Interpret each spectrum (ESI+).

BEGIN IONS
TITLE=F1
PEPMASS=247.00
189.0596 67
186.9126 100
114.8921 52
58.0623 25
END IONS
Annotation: Reads as inorganic or metal-containing ion. This scan alone may not settle the call. It comes off at 1.0 min.

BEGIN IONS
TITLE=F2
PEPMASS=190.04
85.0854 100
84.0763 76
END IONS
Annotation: Reads as inorganic or metal-containing ion. This scan alone may not settle the call. It comes off at 1.0 min.

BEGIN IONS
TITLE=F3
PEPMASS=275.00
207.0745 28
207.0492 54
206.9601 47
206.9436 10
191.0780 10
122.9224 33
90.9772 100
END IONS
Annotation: Reads as inorganic or metal-containing ion. It comes off at 0.9 min.

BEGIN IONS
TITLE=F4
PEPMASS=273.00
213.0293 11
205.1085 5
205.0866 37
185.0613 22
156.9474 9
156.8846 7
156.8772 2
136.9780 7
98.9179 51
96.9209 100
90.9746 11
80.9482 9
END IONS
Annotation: Reads as inorganic or metal-containing ion. It comes off at 1.0 min.

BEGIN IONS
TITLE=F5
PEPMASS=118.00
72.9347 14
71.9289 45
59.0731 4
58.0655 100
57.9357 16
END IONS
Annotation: Reads as inorganic or metal-containing ion. This scan alone may not settle the call. It comes off at 0.9 min.

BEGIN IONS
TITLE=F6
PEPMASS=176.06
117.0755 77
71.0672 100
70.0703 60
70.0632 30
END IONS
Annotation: Reads as inorganic or metal-containing ion. This scan alone may not settle the call. It comes off at 1.0 min.

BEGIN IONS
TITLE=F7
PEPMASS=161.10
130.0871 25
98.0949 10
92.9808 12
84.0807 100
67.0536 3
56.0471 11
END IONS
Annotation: Reads as inorganic or metal-containing ion. This scan alone may not settle the call. It comes off at 1.0 min.

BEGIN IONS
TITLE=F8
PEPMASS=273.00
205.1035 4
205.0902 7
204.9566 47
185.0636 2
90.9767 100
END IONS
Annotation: Reads as inorganic or metal-containing ion. It comes off at 0.9 min.

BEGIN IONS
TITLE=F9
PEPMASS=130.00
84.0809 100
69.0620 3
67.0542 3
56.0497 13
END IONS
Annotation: Reads as inorganic or metal-containing ion. This scan alone may not settle the call. It comes off at 1.0 min.

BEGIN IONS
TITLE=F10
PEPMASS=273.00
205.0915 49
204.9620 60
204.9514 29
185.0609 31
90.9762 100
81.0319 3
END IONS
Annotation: Reads as inorganic or metal-containing ion. It comes off at 1.0 min.

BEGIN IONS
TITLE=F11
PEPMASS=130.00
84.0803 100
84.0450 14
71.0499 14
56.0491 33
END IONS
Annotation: Reads as inorganic or metal-containing ion. This scan alone may not settle the call. It comes off at 1.0 min.

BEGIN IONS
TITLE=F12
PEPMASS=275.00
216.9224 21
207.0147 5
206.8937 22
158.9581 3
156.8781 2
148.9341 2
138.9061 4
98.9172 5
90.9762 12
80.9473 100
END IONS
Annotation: Reads as inorganic or metal-containing ion. It comes off at 1.0 min.

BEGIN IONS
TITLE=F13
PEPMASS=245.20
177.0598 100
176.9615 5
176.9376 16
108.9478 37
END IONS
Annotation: Reads as inorganic or metal-containing ion. This scan alone may not settle the call. It comes off at 0.9 min.

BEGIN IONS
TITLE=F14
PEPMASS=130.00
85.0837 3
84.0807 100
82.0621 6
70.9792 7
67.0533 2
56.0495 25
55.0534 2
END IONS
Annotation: Reads as inorganic or metal-containing ion. This scan alone may not settle the call. It comes off at 0.9 min.

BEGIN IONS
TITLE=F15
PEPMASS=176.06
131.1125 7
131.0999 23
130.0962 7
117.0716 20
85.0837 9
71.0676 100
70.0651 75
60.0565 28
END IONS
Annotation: Reads as inorganic or metal-containing ion. This scan alone may not settle the call. It comes off at 1.0 min.

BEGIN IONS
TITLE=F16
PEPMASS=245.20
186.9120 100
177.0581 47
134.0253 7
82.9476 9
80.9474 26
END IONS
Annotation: Reads as inorganic or metal-containing ion. This scan alone may not settle the call. It comes off at 1.0 min.

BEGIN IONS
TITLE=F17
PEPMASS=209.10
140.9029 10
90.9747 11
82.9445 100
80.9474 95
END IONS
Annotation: Reads as inorganic or metal-containing ion. It comes off at 1.0 min.

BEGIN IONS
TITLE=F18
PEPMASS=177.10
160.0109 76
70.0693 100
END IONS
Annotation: Reads as inorganic or metal-containing ion. This scan alone may not settle the call. It comes off at 1.0 min.

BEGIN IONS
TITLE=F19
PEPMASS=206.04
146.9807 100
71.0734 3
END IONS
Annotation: Reads as inorganic or metal-containing ion. This scan alone may not settle the call. It comes off at 1.0 min.

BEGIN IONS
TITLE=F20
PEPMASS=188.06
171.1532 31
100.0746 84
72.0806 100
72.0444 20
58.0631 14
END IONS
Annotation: Reads as inorganic or metal-containing ion. This scan alone may not settle the call. It comes off at 1.0 min.

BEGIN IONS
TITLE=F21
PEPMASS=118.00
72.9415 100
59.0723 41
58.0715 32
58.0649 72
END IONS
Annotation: Reads as inorganic or metal-containing ion. This scan alone may not settle the call. It comes off at 1.0 min.

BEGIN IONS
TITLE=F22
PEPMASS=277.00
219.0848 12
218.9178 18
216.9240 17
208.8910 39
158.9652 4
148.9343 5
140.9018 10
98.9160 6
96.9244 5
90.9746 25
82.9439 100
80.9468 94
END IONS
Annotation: Reads as inorganic or metal-containing ion. It comes off at 1.0 min.

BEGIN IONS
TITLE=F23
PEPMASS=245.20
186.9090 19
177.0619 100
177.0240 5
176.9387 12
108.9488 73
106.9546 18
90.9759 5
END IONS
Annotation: Reads as inorganic or metal-containing ion. This scan alone may not settle the call. It comes off at 1.0 min.

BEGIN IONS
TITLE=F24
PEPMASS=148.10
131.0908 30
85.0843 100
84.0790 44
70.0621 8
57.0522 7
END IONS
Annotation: Reads as inorganic or metal-containing ion. This scan alone may not settle the call. It comes off at 1.0 min.

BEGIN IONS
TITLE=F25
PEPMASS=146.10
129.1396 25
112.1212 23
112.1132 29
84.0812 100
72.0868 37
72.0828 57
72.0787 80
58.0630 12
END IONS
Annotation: Reads as inorganic or metal-containing ion. This scan alone may not settle the call. It comes off at 1.0 min.

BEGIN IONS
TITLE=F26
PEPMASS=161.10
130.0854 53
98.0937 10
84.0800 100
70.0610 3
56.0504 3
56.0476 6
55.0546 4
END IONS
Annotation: Reads as inorganic or metal-containing ion. This scan alone may not settle the call. It comes off at 1.0 min.

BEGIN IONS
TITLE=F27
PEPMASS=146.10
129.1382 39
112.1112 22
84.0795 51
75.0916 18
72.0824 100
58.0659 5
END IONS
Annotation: Reads as inorganic or metal-containing ion. This scan alone may not settle the call. It comes off at 1.0 min.

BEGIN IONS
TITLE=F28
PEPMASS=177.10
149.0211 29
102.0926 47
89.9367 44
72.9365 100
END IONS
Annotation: Reads as inorganic or metal-containing ion. This scan alone may not settle the call. It comes off at 0.9 min.

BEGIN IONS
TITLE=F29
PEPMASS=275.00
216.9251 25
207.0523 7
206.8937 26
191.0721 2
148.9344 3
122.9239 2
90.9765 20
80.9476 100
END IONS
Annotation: Reads as inorganic or metal-containing ion. It comes off at 1.0 min.

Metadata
Species: Mus musculus
Acquired on: ABI Sciex 5600 TripleTOF
Preparation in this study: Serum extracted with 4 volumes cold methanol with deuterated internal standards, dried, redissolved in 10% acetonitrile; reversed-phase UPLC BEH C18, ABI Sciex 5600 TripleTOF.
Sample metadata: material: serum; treatment: none (chow diet); genotype: Ahr heterozygous (Ahr+/-); chromatography: Reversed phase; ACQUITY UPLC BEH C18 (100 x 2.1mm,1.7um)
Study: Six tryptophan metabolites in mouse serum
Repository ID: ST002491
